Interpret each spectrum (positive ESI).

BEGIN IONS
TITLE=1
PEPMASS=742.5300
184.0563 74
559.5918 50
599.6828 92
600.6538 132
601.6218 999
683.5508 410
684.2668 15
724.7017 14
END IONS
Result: Best ion formula, uncertain: C41H75NO8P+. The selected precursor is its M+2 isotope peak. Elutes at 53.1 min.

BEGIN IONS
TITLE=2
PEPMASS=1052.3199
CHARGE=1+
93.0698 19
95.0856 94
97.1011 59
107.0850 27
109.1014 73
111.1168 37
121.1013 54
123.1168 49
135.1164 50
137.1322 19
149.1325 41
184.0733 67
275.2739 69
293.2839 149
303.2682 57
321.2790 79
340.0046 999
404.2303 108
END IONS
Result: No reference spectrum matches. Formula: undetermined. Fragments with one fitting formula: 121.1013 C9H13+, 109.1014 C8H13+, 97.1011 C7H13+, 95.0856 C7H11+. Elutes at 49.8 min.

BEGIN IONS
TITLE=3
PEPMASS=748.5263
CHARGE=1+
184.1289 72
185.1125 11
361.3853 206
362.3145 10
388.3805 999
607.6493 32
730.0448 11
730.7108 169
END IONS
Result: Ion formula C43H75NO7P+; adduct and structure open. Likely class: Glycerophospholipids. This scan alone may not settle the call. (p = 0.97). Elutes at 52.8 min.
Peak assignments: 361.3853 C26H49+; 388.3805 C23H50NO3+

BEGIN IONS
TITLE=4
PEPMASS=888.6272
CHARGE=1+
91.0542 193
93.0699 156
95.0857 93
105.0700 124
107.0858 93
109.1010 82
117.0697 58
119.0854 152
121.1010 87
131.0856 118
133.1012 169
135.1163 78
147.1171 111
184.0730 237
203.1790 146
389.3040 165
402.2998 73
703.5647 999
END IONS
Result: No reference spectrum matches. Formula: undetermined. Fragments with one fitting formula: 147.1171 C11H15+, 135.1163 C10H15+, 133.1012 C10H13+, 131.0856 C10H11+, 121.1010 C9H13+, 119.0854 C9H11+, 117.0697 C9H9+, 109.1010 C8H13+, 107.0858 C8H11+, 105.0700 C8H9+, 95.0857 C7H11+, 93.0699 C7H9+, 91.0542 C7H7+. Possible markers: 91.0542 (benzyl or tropylium). Elutes at 48.7 min.

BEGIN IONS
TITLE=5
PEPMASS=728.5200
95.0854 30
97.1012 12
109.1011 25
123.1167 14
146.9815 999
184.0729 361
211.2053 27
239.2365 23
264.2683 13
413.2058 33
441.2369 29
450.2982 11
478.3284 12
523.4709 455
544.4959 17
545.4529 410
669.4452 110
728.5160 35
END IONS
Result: C38H76NNaO8P+; most likely C38H76NO8P as [M+Na]+. No structure assigned. Likely class: Glycerophospholipids. (p = 0.90). Elutes at 51.2 min.
Peak assignments: 146.9815 C2H5NaO4P+; 669.4452 C35H67NaO8P+ (loss of C3H9N); 728.5160 C38H76NNaO8P+ (precursor)

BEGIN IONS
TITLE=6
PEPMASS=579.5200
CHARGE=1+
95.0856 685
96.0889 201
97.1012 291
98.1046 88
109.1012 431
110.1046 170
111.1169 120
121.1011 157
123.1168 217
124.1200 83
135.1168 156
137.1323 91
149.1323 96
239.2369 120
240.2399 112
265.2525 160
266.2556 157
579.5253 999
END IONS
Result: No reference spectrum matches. Formula: undetermined. Fragments with one fitting formula: 149.1323 C11H17+, 137.1323 C10H17+, 135.1168 C10H15+, 123.1168 C9H15+, 121.1011 C9H13+, 111.1169 C8H15+, 109.1012 C8H13+, 97.1012 C7H13+, 95.0856 C7H11+. Elutes at 48.8 min.

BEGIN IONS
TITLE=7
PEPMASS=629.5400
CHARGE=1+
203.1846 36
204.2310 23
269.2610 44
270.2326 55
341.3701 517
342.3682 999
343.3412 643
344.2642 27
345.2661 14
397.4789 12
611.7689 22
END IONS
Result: Best ion formula, uncertain: C41H71O4+. The selected precursor is its M+2 isotope peak. Elutes at 49.0 min.

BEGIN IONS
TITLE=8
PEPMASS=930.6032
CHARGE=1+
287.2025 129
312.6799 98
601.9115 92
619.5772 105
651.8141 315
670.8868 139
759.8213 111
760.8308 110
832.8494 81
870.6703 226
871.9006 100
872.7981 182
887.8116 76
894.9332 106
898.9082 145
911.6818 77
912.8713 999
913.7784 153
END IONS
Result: Best ion formula, uncertain: C49H89NO13P+. Much of the strong signal is not assigned to this ion. Elutes at 49.5 min.

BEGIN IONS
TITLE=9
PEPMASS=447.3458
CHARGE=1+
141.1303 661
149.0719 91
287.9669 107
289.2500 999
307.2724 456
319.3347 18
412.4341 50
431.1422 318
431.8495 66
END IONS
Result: Best ion formula, uncertain: C28H47O4+. Much of the strong signal is not assigned to this ion. Elutes at 53.1 min.

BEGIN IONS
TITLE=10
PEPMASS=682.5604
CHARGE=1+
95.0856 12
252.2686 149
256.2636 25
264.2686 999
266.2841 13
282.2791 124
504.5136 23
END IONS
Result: Likely the lipid HexCer 34:1;O2 (C40H77NO8, [M+H-H2O]+). (p = 0.81). Elutes at 51.9 min.
Peak assignments: 252.2686 C17H34N+; 264.2686 C18H34N+; 282.2791 C18H36NO+

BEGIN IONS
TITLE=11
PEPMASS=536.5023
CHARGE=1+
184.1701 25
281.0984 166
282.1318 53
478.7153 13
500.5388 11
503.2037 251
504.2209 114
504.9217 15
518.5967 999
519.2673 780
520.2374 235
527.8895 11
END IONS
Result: Likely siloxane background ion. This scan alone may not settle the call. (p = 0.93). Elutes at 52.7 min.

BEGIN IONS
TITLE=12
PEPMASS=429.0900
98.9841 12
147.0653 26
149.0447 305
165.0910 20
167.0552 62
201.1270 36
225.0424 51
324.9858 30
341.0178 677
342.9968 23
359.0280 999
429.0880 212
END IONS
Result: Likely siloxane background ion. (p = 0.95). Elutes at 49.3 min.

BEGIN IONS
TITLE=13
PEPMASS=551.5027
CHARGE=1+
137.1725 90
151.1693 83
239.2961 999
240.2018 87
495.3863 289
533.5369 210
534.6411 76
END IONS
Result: Best ion formula, uncertain: C36H63N4+. Elutes at 48.1 min.

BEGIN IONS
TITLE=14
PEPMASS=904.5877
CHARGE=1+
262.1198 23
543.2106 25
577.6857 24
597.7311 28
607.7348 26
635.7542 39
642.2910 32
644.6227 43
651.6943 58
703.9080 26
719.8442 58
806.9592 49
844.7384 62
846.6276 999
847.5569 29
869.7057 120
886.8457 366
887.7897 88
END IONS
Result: Best ion formula, uncertain: C47H87NO13P+. Much of the strong signal is not assigned to this ion. Elutes at 48.9 min.

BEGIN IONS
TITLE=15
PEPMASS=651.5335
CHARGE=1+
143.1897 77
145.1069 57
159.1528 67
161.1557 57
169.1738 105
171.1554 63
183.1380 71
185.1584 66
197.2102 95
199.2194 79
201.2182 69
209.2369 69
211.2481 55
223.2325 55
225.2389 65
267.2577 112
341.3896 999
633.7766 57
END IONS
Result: Ion formula C43H71O4+; adduct and structure open. This scan alone may not settle the call. Elutes at 48.3 min.

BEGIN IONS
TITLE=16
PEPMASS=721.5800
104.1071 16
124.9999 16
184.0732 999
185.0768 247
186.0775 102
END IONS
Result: C39H82N2O7P+; most likely C39H81N2O7P as [M+H]+. No structure assigned. (p = 0.84). Elutes at 48.3 min.
Peak assignments: 184.0732 C5H15NO4P+

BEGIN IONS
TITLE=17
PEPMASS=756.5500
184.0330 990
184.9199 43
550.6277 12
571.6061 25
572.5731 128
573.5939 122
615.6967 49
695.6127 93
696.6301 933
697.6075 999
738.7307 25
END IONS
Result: Best ion formula, uncertain: C42H79NO8P+. Much of the strong signal is not assigned to this ion. Elutes at 51.9 min.

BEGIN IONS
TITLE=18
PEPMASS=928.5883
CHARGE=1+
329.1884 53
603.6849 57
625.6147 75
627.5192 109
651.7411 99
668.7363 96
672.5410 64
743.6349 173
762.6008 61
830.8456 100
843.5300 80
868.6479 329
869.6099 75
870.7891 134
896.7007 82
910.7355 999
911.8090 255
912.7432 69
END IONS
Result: Best ion formula, uncertain: C49H87NO13P+. Much of the strong signal is not assigned to this ion. Elutes at 48.2 min.

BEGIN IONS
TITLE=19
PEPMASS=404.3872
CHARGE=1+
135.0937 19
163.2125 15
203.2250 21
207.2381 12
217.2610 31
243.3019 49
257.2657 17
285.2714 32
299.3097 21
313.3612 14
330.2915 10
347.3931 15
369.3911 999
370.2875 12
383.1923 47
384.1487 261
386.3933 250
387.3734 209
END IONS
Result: Ion formula C27H50NO+; adduct and structure open. This scan alone may not settle the call. Much of the strong signal is not assigned to this ion. Elutes at 50.9 min.

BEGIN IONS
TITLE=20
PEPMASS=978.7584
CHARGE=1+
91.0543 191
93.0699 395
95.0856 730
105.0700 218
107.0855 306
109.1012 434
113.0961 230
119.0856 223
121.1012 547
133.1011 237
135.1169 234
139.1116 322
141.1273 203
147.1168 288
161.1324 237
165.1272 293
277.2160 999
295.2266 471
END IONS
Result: C57H104NO11+; most likely C57H100O11 as [M+NH4]+. No structure assigned. Likely class: Glycerolipids. (p = 0.76). Elutes at 48.2 min.
Peak assignments: 91.0543 C7H7+; 93.0699 C7H9+; 95.0856 C7H11+; 105.0700 C8H9+; 107.0855 C8H11+; 109.1012 C8H13+; 113.0961 C7H13O+; 119.0856 C9H11+; 121.1012 C9H13+; 133.1011 C10H13+; 135.1169 C10H15+; 139.1116 C9H15O+; 141.1273 C9H17O+; 147.1168 C11H15+; 161.1324 C12H17+; 165.1272 C11H17O+; 277.2160 C18H29O2+; 295.2266 C18H31O3+

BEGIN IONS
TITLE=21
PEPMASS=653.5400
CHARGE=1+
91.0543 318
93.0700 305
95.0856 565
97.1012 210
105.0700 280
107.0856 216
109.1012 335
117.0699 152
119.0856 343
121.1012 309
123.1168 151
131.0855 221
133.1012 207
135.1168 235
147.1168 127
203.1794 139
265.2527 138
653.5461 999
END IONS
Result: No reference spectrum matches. Candidate ion formulas, none certain: C43H74O2P+ 0.09. Fragments with one fitting formula: 147.1168 C11H15+, 135.1168 C10H15+, 133.1012 C10H13+, 131.0855 C10H11+, 123.1168 C9H15+, 121.1012 C9H13+, 119.0856 C9H11+, 117.0699 C9H9+, 109.1012 C8H13+, 107.0856 C8H11+, 105.0700 C8H9+, 97.1012 C7H13+, 95.0856 C7H11+, 93.0700 C7H9+, 91.0543 C7H7+. Possible markers: 91.0543 (benzyl or tropylium). Elutes at 48.5 min.

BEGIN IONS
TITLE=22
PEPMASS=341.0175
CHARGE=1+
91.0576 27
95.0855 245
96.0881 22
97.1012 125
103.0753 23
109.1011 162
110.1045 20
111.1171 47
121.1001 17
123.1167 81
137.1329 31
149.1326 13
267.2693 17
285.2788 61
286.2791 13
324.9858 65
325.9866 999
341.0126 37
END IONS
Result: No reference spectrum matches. Formula: undetermined. Fragments with one fitting formula: 123.1167 C9H15+, 109.1011 C8H13+, 97.1012 C7H13+, 95.0855 C7H11+. Elutes at 49.4 min.

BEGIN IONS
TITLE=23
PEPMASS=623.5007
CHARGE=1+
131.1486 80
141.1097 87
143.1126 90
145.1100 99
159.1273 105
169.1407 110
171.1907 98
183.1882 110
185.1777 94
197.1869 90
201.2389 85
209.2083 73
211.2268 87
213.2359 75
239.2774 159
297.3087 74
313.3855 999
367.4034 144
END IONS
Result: Ion formula C41H67O4+; adduct and structure open. This scan alone may not settle the call. Elutes at 52.4 min.

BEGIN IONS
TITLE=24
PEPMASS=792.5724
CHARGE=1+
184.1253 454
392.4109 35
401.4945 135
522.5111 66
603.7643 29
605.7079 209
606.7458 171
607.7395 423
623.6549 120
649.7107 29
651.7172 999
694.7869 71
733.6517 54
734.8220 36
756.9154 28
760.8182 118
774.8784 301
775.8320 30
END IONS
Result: Best ion formula, uncertain: C42H83NO10P+. Much of the strong signal is not assigned to this ion. Elutes at 50.5 min.

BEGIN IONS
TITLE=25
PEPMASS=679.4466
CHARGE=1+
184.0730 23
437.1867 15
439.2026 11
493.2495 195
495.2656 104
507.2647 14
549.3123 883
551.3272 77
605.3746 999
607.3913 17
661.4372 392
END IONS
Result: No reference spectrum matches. Candidate ion formulas, none certain: C44H59N2O4+ 0.28. Mass differences fit H2O to 661.4372. Elutes at 49.1 min.

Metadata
Organism or sample type: Mus musculus; MERS coronavirus
MS platform: LTQ Orbitrap Velos
Sample: time: day 4; dose: 5x10^6 pfu; strain: C57BL/6J-hDPP4; material: lung; method: lipidomics LC-MS/MS positive mode, LTQ Orbitrap Velos, HSS T3; treatment: icMERS-CoV MA1 infection, 5x10^6 pfu
Project: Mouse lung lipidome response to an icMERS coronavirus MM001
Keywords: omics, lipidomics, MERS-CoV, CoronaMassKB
